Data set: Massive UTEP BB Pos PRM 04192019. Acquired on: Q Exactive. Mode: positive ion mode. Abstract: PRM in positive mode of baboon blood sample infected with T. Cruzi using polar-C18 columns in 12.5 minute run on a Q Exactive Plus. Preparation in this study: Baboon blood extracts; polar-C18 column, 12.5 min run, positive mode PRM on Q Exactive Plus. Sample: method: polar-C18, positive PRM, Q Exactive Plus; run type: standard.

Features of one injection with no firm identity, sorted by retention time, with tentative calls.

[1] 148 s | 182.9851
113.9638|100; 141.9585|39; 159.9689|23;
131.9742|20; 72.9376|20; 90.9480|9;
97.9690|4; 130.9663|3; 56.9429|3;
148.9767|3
Likely inorganic or metal-containing ion.

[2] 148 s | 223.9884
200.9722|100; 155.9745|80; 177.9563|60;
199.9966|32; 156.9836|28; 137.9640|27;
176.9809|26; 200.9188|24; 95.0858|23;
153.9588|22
Likely inorganic or metal-containing ion.

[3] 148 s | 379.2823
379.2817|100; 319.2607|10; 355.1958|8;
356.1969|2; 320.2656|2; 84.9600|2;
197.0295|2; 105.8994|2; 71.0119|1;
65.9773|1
Likely formula C21H40O4 ([M+Na]+, ion C21H40NaO4+).

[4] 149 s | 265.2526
265.2519|100 = C18H33O+ precursor; 242.8901|64; 95.0858|60 = C7H11+;
69.0704|59 = C5H9+; 81.0703|56 = C6H9+; 247.2416|45 = C18H31+;
97.1015|44 = C7H13+; 83.0859|37 = C6H11+; 135.1167|36 = C10H15+;
109.1014|36 = C8H13+
The ion is C18H33O+. Likely class: Fatty Acyls.

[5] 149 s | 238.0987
238.0990|100 = C13H17ClNO+ precursor; 213.9224|63; 220.0885|53 = C13H15ClN+;
125.0153|51 = C7H6Cl+; 207.0569|51 = C12H12ClO+; 89.0600|45;
179.0618|42 = C11H12Cl+; 95.0858|27 = C7H11+; 183.9120|26;
81.0703|20 = C6H9+
The ion is C13H17ClNO+. Likely class: Benzene and substituted derivatives.

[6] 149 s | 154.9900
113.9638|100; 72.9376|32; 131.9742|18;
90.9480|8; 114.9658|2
Likely inorganic or metal-containing ion.

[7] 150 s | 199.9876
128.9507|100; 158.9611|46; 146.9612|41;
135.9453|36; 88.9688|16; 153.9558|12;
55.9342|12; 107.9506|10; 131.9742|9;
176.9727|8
Likely inorganic or metal-containing ion.

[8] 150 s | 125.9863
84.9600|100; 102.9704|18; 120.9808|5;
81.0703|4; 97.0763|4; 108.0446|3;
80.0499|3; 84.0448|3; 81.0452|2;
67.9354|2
Probably not a sample metabolite as such: calcium adduct ion, CaC3H4NO2+.
